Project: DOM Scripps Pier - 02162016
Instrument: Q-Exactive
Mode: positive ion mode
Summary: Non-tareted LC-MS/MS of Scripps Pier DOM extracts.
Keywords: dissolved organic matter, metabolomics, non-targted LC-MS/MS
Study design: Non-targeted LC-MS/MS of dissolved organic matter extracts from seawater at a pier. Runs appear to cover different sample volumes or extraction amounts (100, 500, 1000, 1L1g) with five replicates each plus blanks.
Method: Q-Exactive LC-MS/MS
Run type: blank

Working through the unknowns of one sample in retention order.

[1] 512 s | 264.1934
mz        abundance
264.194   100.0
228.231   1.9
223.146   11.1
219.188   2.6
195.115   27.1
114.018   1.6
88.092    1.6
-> Composition C14H27NNaO2+; not identified further. This ion alone may not settle the call.

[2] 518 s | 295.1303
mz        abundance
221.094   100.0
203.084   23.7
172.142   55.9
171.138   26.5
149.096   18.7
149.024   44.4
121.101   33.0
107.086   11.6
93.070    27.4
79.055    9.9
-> Small ions: 171.138 C10H19O2+, 149.096 C10H13O+, 121.101 C9H13+, 107.086 C8H11+, 93.070 C7H9+, 79.055 C6H7+.

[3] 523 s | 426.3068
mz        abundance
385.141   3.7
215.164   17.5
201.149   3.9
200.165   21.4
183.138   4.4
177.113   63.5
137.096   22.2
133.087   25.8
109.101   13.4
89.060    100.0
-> Ranked ion formulas (unconfirmed): C20H44NO8+ (87% of fragment height). If right, neutral C20H40O8, [M+NH4]+. Under C20H44NO8+: fragment formulas: 215.164 C12H23O3+, 200.165 C11H22NO2+, 183.138 C11H19O2+, 177.113 C8H17O4+, 137.096 C9H13O+, 133.087 C6H13O3+, 109.101 C8H13+, 89.060 C4H9O2+.
